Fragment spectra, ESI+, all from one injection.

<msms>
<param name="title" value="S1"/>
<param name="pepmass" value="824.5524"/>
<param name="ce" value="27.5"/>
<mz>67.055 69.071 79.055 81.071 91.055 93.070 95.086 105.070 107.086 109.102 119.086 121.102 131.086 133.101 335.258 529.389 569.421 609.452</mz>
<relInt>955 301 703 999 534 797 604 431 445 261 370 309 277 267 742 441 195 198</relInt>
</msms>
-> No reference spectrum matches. No confident formula. Small ions: 133.101 C10H13+, 131.086 C10H11+, 121.102 C9H13+, 119.086 C9H11+, 109.102 C8H13+, 107.086 C8H11+, 105.070 C8H9+, 95.086 C7H11+, 93.070 C7H9+, 91.055 C7H7+, 81.071 C6H9+, 79.055 C6H7+. Commonly read as 91.055 (benzyl or tropylium), though other structures fit.

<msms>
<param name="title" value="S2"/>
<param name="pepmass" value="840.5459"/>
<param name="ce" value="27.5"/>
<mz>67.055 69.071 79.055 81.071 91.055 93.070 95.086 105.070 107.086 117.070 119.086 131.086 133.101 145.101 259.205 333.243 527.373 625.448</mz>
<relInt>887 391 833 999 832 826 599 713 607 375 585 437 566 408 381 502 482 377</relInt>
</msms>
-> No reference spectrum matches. No confident formula. Small ions: 145.101 C11H13+, 133.101 C10H13+, 131.086 C10H11+, 119.086 C9H11+, 117.070 C9H9+, 107.086 C8H11+, 105.070 C8H9+, 95.086 C7H11+, 93.070 C7H9+, 91.055 C7H7+, 81.071 C6H9+, 79.055 C6H7+. Commonly read as 91.055 (benzyl or tropylium), though other structures fit.

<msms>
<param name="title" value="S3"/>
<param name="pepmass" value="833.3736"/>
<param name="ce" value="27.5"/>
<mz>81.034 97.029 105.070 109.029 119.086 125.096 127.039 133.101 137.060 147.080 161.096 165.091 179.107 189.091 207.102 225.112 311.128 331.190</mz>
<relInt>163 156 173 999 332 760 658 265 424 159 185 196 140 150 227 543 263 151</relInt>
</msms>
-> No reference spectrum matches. No confident formula. Small ions: 133.101 C10H13+, 127.039 C6H7O3+, 125.096 C8H13O+, 119.086 C9H11+, 109.029 C6H5O2+, 105.070 C8H9+, 97.029 C5H5O2+, 81.034 C5H5O+.

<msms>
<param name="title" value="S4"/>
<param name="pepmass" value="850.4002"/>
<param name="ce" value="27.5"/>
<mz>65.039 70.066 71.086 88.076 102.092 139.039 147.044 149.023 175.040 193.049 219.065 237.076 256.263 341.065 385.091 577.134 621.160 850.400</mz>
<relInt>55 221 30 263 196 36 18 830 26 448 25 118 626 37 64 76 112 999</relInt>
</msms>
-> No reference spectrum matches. No confident formula. Small ions: 102.092 C5H12NO+, 88.076 C4H10NO+, 70.066 C4H8N+, 65.039 C5H5+. Commonly read as 70.066 (proline immonium), though other structures fit.

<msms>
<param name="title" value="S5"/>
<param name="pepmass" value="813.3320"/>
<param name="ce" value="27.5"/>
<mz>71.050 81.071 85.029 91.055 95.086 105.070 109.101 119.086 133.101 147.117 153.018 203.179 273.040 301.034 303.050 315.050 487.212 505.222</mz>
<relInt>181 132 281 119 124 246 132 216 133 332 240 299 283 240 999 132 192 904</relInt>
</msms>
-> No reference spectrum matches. No confident formula. Small ions: 147.117 C11H15+, 133.101 C10H13+, 119.086 C9H11+, 109.101 C8H13+, 105.070 C8H9+, 95.086 C7H11+, 91.055 C7H7+, 85.029 C4H5O2+, 81.071 C6H9+, 71.050 C4H7O+.

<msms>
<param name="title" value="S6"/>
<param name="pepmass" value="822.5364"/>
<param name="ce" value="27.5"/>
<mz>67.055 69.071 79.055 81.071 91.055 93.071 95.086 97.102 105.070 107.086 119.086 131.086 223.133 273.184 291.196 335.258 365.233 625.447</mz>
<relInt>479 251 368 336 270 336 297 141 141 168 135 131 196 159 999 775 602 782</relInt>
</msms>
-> Ion C45H76NO12+, likely [M+NH4]+ of C45H72O12; structure open.
Peak assignments: 67.055 C5H7+; 69.071 C5H9+; 79.055 C6H7+; 81.071 C6H9+; 91.055 C7H7+; 93.071 C7H9+; 95.086 C7H11+; 97.102 C7H13+; 105.070 C8H9+; 107.086 C8H11+; 119.086 C9H11+; 131.086 C10H11+; 223.133 C13H19O3+; 291.196 C18H27O3+; 335.258 C21H35O3+; 365.233 C21H33O5+; 625.447 C39H61O6+

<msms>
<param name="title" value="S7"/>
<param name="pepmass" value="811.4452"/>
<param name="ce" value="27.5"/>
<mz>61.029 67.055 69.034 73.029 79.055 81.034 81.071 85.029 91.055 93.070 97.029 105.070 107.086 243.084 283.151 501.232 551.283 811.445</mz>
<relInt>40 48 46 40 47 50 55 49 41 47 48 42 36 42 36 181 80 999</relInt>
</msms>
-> Best ion formula, uncertain: C40H68NaO15+.
Peak assignments: 61.029 C2H5O2+; 67.055 C5H7+; 69.034 C4H5O+; 73.029 C3H5O2+; 79.055 C6H7+; 81.034 C5H5O+; 81.071 C6H9+; 85.029 C4H5O2+; 91.055 C7H7+; 93.070 C7H9+; 97.029 C5H5O2+; 105.070 C8H9+; 107.086 C8H11+; 243.084 C9H16NaO6+; 283.151 C13H24NaO5+; 501.232 C22H38NaO11+; 551.283 C27H44NaO10+; 811.445 C40H68NaO15+ precursor

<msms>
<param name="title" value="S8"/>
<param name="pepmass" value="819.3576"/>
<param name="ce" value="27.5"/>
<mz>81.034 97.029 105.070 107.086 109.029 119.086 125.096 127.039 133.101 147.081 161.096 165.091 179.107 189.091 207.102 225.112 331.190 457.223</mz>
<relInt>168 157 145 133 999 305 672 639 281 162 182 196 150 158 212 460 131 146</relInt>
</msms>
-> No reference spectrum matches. No confident formula. Small ions: 133.101 C10H13+, 127.039 C6H7O3+, 125.096 C8H13O+, 119.086 C9H11+, 109.029 C6H5O2+, 107.086 C8H11+, 105.070 C8H9+, 97.029 C5H5O2+, 81.034 C5H5O+.

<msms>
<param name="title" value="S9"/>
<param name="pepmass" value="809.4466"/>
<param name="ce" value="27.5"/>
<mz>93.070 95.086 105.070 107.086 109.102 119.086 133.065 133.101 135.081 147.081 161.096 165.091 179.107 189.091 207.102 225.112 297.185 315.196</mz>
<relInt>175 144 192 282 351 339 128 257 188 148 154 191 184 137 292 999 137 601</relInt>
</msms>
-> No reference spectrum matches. No confident formula. Small ions: 135.081 C9H11O+, 133.101 C10H13+, 119.086 C9H11+, 109.102 C8H13+, 107.086 C8H11+, 105.070 C8H9+, 95.086 C7H11+, 93.070 C7H9+.

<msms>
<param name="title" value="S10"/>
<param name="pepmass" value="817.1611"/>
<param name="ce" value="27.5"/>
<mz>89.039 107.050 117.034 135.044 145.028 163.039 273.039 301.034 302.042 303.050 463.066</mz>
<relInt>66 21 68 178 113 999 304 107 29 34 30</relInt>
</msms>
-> Ion C40H33O19+, likely [M+H]+ of C40H32O19; structure open.
Peak assignments: 89.039 C7H5+; 117.034 C8H5O+; 135.044 C8H7O2+; 145.028 C9H5O2+; 163.039 C9H7O3+; 273.039 C14H9O6+; 301.034 C15H9O7+
Candidates for C40H32O19 [M+H]+, with the chance of each: O=C(C=Cc1ccc(O)c(O)c1)OC1CC(O)(C(=O)O)CC(O)C1OC(=O)C=Cc1ccc2c(c1)OC1(O)C(=O)c3c(O)cc(O)cc3OC1(c1ccc(O)c(O)c1)O2 0.06; O=C(C=Cc1ccc2c(c1)OC1(O)C(=O)c3c(O)cc(O)cc3OC1(c1ccc(O)c(O)c1)O2)OC1CC(O)(C(=O)O)CC(O)C1OC(=O)C=Cc1ccc(O)c(O)c1 0.05; O=C(C=Cc1ccc(O)c(O)c1)OC1CC(OC(=O)C=Cc2ccc3c(c2)OC2(c4ccc(O)c(O)c4)Oc4cc(O)cc(O)c4C(=O)C2(O)O3)(C(=O)O)CC(O)C1O 0.04; O=C(C=Cc1ccc(O)c(O)c1)OC1CC(O)(C(=O)O)CC(O)C1OC(=O)C=Cc1ccc2c(c1)OC1(c3ccc(O)c(O)c3)Oc3cc(O)cc(O)c3C(=O)C1(O)O2 0.04; O=C(C=Cc1ccc(O)c(O)c1)OC1CC(OC(=O)C=Cc2ccc3c(c2)OC2(O)C(=O)c4c(O)cc(O)cc4OC2(c2ccc(O)c(O)c2)O3)(C(=O)O)CC(O)C1O 0.03; other 0.78

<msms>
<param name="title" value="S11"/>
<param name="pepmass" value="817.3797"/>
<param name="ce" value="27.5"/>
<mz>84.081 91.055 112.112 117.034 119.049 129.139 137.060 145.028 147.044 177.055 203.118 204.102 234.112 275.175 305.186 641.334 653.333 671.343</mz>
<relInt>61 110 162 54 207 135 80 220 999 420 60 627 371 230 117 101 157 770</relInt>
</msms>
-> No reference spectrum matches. No confident formula. Small ions: 129.139 C7H17N2+, 112.112 C7H14N+, 91.055 C7H7+, 84.081 C5H10N+.

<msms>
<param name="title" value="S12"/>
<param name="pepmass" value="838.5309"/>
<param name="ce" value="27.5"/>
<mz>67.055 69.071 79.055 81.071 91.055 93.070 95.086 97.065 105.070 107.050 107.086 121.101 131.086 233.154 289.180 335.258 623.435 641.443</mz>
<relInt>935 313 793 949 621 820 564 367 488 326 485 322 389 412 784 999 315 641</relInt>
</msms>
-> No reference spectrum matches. No confident formula. Small ions: 131.086 C10H11+, 121.101 C9H13+, 107.086 C8H11+, 107.050 C7H7O+, 105.070 C8H9+, 97.065 C6H9O+, 95.086 C7H11+, 93.070 C7H9+, 91.055 C7H7+, 81.071 C6H9+, 79.055 C6H7+. Commonly read as 91.055 (benzyl or tropylium), though other structures fit.

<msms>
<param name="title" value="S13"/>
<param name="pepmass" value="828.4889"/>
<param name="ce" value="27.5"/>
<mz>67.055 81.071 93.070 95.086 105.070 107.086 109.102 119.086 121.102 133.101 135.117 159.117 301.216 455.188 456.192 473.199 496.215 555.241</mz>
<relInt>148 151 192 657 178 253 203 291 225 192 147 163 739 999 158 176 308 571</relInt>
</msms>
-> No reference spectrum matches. No confident formula. Small ions: 159.117 C12H15+, 135.117 C10H15+, 133.101 C10H13+, 121.102 C9H13+, 119.086 C9H11+, 109.102 C8H13+, 107.086 C8H11+, 105.070 C8H9+, 95.086 C7H11+, 93.070 C7H9+, 81.071 C6H9+.

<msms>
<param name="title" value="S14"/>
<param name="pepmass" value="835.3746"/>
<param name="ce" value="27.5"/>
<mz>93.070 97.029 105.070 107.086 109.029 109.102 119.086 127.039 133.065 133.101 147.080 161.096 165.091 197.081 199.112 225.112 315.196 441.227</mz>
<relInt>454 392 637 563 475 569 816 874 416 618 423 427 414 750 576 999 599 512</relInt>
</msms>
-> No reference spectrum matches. No confident formula. Small ions: 133.101 C10H13+, 127.039 C6H7O3+, 119.086 C9H11+, 109.102 C8H13+, 109.029 C6H5O2+, 107.086 C8H11+, 105.070 C8H9+, 97.029 C5H5O2+, 93.070 C7H9+.

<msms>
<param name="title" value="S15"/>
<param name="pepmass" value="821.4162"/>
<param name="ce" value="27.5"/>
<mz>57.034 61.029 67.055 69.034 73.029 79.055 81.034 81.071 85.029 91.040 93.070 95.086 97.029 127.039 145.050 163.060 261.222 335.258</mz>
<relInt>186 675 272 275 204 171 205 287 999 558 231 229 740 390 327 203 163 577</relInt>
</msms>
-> Best ion formula, uncertain: C39H65O18+.
Peak assignments: 57.034 C3H5O+; 61.029 C2H5O2+; 67.055 C5H7+; 69.034 C4H5O+; 73.029 C3H5O2+; 79.055 C6H7+; 81.034 C5H5O+; 81.071 C6H9+; 85.029 C4H5O2+; 91.040 C3H7O3+; 93.070 C7H9+; 95.086 C7H11+; 97.029 C5H5O2+; 127.039 C6H7O3+; 145.050 C6H9O4+; 163.060 C6H11O5+; 261.222 C18H29O+; 335.258 C21H35O3+

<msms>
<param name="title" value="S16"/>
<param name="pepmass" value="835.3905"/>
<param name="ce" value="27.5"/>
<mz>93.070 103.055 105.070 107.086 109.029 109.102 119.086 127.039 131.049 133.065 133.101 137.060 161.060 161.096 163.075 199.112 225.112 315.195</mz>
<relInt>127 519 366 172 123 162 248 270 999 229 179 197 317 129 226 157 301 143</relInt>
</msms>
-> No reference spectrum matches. No confident formula. Small ions: 133.101 C10H13+, 127.039 C6H7O3+, 119.086 C9H11+, 109.102 C8H13+, 109.029 C6H5O2+, 107.086 C8H11+, 105.070 C8H9+, 103.055 C8H7+, 93.070 C7H9+.

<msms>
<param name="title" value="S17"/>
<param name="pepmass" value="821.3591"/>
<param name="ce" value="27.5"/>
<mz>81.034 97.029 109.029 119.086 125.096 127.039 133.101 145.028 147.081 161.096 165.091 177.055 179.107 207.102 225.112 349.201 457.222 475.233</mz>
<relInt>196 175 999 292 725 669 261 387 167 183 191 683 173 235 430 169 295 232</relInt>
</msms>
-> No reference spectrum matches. No confident formula. Small ions: 133.101 C10H13+, 127.039 C6H7O3+, 125.096 C8H13O+, 119.086 C9H11+, 109.029 C6H5O2+, 97.029 C5H5O2+, 81.034 C5H5O+.

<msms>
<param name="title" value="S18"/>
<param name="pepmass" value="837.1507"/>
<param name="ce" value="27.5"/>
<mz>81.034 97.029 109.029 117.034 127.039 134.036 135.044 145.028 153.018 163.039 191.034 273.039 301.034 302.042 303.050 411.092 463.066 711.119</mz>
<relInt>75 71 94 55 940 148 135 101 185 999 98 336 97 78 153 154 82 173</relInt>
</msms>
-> Best ion formula, uncertain: C39H33O21+.
Peak assignments: 81.034 C5H5O+; 97.029 C5H5O2+; 109.029 C6H5O2+; 117.034 C8H5O+; 127.039 C6H7O3+; 134.036 C8H6O2+•; 135.044 C8H7O2+; 145.028 C9H5O2+; 153.018 C7H5O4+; 163.039 C9H7O3+; 191.034 C10H7O4+; 273.039 C14H9O6+; 301.034 C15H9O7+; 303.050 C15H11O7+; 411.092 C18H19O11+; 463.066 C24H15O10+; 711.119 C33H27O18+

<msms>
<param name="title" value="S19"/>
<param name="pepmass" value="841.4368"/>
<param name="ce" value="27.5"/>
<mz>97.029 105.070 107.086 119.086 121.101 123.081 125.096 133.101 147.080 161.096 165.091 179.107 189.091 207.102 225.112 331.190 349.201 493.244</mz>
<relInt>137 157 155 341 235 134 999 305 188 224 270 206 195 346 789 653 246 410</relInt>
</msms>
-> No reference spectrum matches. No confident formula. Small ions: 133.101 C10H13+, 125.096 C8H13O+, 123.081 C8H11O+, 121.101 C9H13+, 119.086 C9H11+, 107.086 C8H11+, 105.070 C8H9+, 97.029 C5H5O2+.

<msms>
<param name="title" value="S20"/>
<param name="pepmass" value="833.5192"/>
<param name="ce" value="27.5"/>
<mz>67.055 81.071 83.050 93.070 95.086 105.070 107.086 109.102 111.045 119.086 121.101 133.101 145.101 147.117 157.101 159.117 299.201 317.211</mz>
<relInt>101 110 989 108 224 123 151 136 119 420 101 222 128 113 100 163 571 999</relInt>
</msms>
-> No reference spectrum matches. No confident formula. Small ions: 159.117 C12H15+, 157.101 C12H13+, 147.117 C11H15+, 145.101 C11H13+, 133.101 C10H13+, 121.101 C9H13+, 119.086 C9H11+, 111.045 C6H7O2+, 109.102 C8H13+, 107.086 C8H11+, 105.070 C8H9+, 95.086 C7H11+, 93.070 C7H9+, 83.050 C5H7O+, 81.071 C6H9+.

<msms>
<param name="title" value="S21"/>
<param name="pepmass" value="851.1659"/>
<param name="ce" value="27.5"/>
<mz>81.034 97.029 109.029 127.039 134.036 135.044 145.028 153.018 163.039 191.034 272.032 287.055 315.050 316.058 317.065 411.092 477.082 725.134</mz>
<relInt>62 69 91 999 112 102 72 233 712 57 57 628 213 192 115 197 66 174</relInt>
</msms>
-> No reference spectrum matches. No confident formula. Small ions: 127.039 C6H7O3+, 109.029 C6H5O2+, 97.029 C5H5O2+, 81.034 C5H5O+.

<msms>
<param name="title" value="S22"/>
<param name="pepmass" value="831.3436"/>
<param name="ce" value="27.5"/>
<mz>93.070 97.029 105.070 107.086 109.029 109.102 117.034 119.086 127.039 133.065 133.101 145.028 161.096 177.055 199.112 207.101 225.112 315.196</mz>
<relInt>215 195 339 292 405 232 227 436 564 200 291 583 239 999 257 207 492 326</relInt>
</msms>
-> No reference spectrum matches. No confident formula. Small ions: 133.101 C10H13+, 127.039 C6H7O3+, 119.086 C9H11+, 109.102 C8H13+, 109.029 C6H5O2+, 107.086 C8H11+, 105.070 C8H9+, 97.029 C5H5O2+, 93.070 C7H9+.

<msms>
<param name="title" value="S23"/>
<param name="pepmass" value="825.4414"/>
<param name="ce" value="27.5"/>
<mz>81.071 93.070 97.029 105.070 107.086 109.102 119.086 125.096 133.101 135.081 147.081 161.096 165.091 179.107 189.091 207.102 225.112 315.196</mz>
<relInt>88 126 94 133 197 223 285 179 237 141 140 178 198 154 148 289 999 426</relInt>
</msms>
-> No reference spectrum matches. No confident formula. Small ions: 135.081 C9H11O+, 133.101 C10H13+, 125.096 C8H13O+, 119.086 C9H11+, 109.102 C8H13+, 107.086 C8H11+, 105.070 C8H9+, 97.029 C5H5O2+, 93.070 C7H9+, 81.071 C6H9+.

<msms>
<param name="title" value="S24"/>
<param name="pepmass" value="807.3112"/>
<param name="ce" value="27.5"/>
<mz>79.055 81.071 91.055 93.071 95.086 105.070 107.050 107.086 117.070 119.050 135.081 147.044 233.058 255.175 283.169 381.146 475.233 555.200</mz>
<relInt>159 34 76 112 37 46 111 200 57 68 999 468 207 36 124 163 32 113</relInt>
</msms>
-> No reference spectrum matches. No confident formula. Small ions: 135.081 C9H11O+, 117.070 C9H9+, 107.086 C8H11+, 107.050 C7H7O+, 93.071 C7H9+, 91.055 C7H7+, 79.055 C6H7+.

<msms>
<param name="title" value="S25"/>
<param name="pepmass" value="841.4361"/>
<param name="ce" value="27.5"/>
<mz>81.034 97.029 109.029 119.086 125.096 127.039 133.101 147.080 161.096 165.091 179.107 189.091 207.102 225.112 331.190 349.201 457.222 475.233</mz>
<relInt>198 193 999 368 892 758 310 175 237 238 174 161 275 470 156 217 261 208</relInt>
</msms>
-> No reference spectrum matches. No confident formula. Small ions: 133.101 C10H13+, 127.039 C6H7O3+, 125.096 C8H13O+, 119.086 C9H11+, 109.029 C6H5O2+, 97.029 C5H5O2+, 81.034 C5H5O+.

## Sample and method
Species named by the depositors: Solidago canadensis
Instrument: Q Exactive
Dataset: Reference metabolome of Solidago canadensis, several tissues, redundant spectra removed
